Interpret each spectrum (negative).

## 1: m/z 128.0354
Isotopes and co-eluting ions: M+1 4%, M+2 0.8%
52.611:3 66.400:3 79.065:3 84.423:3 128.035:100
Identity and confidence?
Ion formula C5H6NO3-; adduct and structure open. This scan alone may not settle the call. RT 770 s. CE 40.

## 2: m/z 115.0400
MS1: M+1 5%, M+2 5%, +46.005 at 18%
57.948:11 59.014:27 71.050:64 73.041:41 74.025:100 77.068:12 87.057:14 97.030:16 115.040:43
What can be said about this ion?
Ion formula C5H7O3-; adduct and structure open. RT 770 s. CE 40.

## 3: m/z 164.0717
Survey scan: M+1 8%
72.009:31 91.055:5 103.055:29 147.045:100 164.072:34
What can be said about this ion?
Likely Phenylalanine, NC(Cc1ccccc1)C(=O)O (C9H11NO2, [M-H]-). Class: Carboxylic acids and derivatives. RT 771 s. CE 40.
Fragment ions: 164.072 C9H10NO2- (precursor); 147.045 C9H7O2- loss of NH3; 103.055 C8H7- loss of CH3NO2; 91.055 C7H7- from *Cc1ccccc1; 72.009 C2H2NO2- loss of C7H8
Candidates for C9H11NO2 [M-H]-, with the chance of each: Phenylalanine, NC(Cc1ccccc1)C(=O)O, p=0.74; none of these, p=0.26

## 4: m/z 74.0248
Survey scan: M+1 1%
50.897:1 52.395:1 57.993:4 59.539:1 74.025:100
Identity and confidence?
[M-H]- of C2H5NO2; best candidate, uncertain: Acetohydroxamic acid, CC(=O)NO. This scan alone may not settle the call. RT 775 s. CE 40.
Fragment ions: 74.025 C2H4NO2- (precursor); 57.993 CNO2- loss of CH4
Candidates for C2H5NO2 [M-H]-, with the chance of each: Acetohydroxamic acid, CC(=O)NO, p=0.57; Glycine, NCC(=O)O, p=0.03; none of these, p=0.40

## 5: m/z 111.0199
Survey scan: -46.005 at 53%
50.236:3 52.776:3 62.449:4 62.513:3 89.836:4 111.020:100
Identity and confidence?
Ion formula C4H3N2O2-; adduct and structure open. This scan alone may not settle the call. RT 778 s. CE 40.

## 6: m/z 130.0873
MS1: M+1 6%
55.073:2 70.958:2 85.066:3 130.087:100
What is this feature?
Ion formula C6H12NO2-; adduct and structure open. RT 780 s. CE 40.

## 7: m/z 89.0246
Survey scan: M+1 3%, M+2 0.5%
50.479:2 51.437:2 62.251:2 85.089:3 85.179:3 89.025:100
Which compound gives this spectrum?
Ion formula probably C3H5O3-. Possibly formed in the source. RT 780 s. CE 40.

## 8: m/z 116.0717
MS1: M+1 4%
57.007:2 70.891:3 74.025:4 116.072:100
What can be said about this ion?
Ion formula C5H10NO2-; adduct and structure open. RT 781 s. CE 40.

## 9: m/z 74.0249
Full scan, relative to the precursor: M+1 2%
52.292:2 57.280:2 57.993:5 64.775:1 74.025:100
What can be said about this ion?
Ion formula C2H4NO2-; adduct and structure open. This scan alone may not settle the call. RT 787 s. CE 40.

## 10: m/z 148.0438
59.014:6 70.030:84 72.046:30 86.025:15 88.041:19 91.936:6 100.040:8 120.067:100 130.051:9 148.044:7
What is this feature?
Ion formula C5H10NO2S-; adduct and structure open. Class: Carboxylic acids and derivatives. The spectrum may be mixed. RT 787 s. CE 40.
Fragment ions: 148.044 C5H10NO2S- (precursor); 100.040 C4H6NO2- loss of CH4S; 88.041 C3H6NO2- loss of C2H4S; 86.025 C3H4NO2- loss of C2H6S; 72.046 C3H6NO- loss of C2H4OS; 70.030 C3H4NO- loss of C2H6OS; 59.014 C2H3O2- loss of C3H7NS

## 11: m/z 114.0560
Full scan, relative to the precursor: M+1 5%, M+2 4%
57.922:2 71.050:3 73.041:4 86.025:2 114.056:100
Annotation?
C5H8NO2-; most likely C5H9NO2 as [M-H]-. No structure assigned. RT 790 s. CE 40.

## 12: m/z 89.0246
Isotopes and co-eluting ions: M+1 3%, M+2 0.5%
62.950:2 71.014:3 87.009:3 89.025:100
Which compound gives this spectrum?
Ion formula probably C3H5O3-. This scan alone may not settle the call. RT 792 s. CE 40.

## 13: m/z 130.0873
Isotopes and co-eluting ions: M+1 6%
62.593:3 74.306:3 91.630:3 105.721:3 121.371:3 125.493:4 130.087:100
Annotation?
Ion formula probably C6H12NO2-. This scan alone may not settle the call. RT 792 s. CE 40.

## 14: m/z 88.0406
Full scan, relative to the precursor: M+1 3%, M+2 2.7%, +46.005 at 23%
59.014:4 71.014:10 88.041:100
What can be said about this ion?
Tentatively Alanine, CC(N)C(=O)O or a related isomer (C3H7NO2, [M-H]-). RT 797 s. CE 40.
Fragment ions: 88.041 C3H6NO2- (precursor); 71.014 C3H3O2- loss of NH3; 59.014 C2H3O2- loss of CH3N
Candidates for C3H7NO2 [M-H]-, with the chance of each: Alanine, CC(N)C(=O)O, p=0.41; beta-Alanine, NCCC(=O)O, p=0.06; none of these, p=0.53

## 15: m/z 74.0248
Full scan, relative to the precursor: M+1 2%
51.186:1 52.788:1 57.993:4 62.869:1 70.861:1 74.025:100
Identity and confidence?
Ion formula C2H4NO2-; adduct and structure open. This scan alone may not settle the call. RT 799 s. CE 40.

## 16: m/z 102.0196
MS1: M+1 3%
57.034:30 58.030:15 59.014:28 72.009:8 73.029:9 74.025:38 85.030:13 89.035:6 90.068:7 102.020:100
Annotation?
[M-H]- of C3H5NO3; best candidate, uncertain: N-formylglycine, O=CNCC(=O)O. Class: Carboxylic acids and derivatives. RT 799 s. CE 40.
Fragment ions: 102.020 C3H4NO3- (precursor); 74.025 C2H4NO2- loss of CO; 72.009 C2H2NO2- loss of CH2O; 59.014 C2H3O2- loss of HNCO; 58.030 C2H4NO- loss of CO2
Candidates for C3H5NO3 [M-H]-, with the chance of each: N-formylglycine, O=CNCC(=O)O, p=0.69; none of these, p=0.31

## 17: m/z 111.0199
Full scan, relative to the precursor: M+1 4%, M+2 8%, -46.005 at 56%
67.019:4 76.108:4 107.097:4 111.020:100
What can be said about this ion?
Ion formula probably C4H3N2O2-. RT 800 s. CE 40.

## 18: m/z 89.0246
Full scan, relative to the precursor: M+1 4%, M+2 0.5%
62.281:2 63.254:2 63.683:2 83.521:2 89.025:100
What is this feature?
Ion formula probably C3H5O3-. This scan alone may not settle the call. RT 804 s. CE 40.

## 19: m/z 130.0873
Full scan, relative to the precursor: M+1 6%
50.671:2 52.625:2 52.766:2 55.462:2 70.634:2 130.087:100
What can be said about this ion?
Ion formula C6H12NO2-; adduct and structure open. This scan alone may not settle the call. RT 804 s. CE 40.

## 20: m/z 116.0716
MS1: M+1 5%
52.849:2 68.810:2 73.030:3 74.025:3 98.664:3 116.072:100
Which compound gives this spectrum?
Ion formula C5H10NO2-; adduct and structure open. RT 805 s. CE 40.

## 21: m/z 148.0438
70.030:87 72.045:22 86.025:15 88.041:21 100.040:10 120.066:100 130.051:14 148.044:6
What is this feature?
Ion formula C5H10NO2S-; adduct and structure open. Class: Carboxylic acids and derivatives. The spectrum may be mixed. RT 811 s. CE 40.
Fragment ions: 148.044 C5H10NO2S- (precursor); 100.040 C4H6NO2- loss of CH4S; 88.041 C3H6NO2- loss of C2H4S; 86.025 C3H4NO2- loss of C2H6S; 72.045 C3H6NO- loss of C2H4OS; 70.030 C3H4NO- loss of C2H6OS

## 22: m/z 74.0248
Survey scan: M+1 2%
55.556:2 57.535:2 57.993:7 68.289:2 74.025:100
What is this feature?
[M-H]- of C2H5NO2; best candidate, uncertain: Acetohydroxamic acid, CC(=O)NO. This scan alone may not settle the call. RT 811 s. CE 40.
Fragment ions: 74.025 C2H4NO2- (precursor); 57.993 CNO2- loss of CH4
Candidates for C2H5NO2 [M-H]-, with the chance of each: Acetohydroxamic acid, CC(=O)NO, p=0.69; none of these, p=0.31

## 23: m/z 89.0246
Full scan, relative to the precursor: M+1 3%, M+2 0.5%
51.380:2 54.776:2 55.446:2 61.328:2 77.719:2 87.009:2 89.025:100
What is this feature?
Ion formula C3H5O3-; adduct and structure open. Possibly formed in the source. RT 816 s. CE 40.

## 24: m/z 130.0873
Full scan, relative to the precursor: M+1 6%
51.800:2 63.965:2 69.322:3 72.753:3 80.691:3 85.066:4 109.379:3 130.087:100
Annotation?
Ion formula C6H12NO2-; adduct and structure open. This scan alone may not settle the call. RT 816 s. CE 40.

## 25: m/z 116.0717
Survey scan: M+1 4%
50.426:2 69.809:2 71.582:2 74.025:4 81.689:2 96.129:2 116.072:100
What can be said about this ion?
Ion formula C5H10NO2-; adduct and structure open. This scan alone may not settle the call. RT 817 s. CE 40.

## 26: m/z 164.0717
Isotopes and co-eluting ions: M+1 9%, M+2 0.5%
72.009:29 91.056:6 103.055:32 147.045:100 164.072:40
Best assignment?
Likely Phenylalanine, NC(Cc1ccccc1)C(=O)O (C9H11NO2, [M-H]-). Class: Carboxylic acids and derivatives. RT 819 s. CE 40.
Fragment ions: 164.072 C9H10NO2- (precursor); 147.045 C9H7O2- loss of NH3; 103.055 C8H7- loss of CH3NO2; 91.056 C7H7- from *Cc1ccccc1; 72.009 C2H2NO2- loss of C7H8
Candidates for C9H11NO2 [M-H]-, with the chance of each: Phenylalanine, NC(Cc1ccccc1)C(=O)O, p=0.74; none of these, p=0.26

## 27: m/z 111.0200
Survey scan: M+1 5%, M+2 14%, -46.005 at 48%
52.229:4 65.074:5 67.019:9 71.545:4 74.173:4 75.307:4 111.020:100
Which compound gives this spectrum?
Ion formula C4H3N2O2-; adduct and structure open. This scan alone may not settle the call. RT 821 s. CE 40.

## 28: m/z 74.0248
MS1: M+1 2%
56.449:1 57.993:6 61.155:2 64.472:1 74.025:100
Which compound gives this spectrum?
Ion formula C2H4NO2-; adduct and structure open. This scan alone may not settle the call. RT 823 s. CE 40.
Fragment ions: 74.025 C2H4NO2- (precursor); 57.993 CNO2- loss of CH4
Candidates for C2H5NO2 [M-H]-, with the chance of each: Acetohydroxamic acid, CC(=O)NO, p=0.17; none of these, p=0.83

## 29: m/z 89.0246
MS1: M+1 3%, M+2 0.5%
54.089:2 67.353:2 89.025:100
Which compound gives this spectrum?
Ion formula probably C3H5O3-. Possibly formed in the source. RT 828 s. CE 40.

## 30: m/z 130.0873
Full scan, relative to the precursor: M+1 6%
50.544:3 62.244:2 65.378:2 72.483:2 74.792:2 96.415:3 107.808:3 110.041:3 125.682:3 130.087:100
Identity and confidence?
Ion formula C6H12NO2-; adduct and structure open. This scan alone may not settle the call. RT 828 s. CE 40.

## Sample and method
Organism or sample type: Mus musculus
Mass spectrometer: Thermo Q Exactive Orbitrap
Material: T cells
Extract: 80% methanol
Sample: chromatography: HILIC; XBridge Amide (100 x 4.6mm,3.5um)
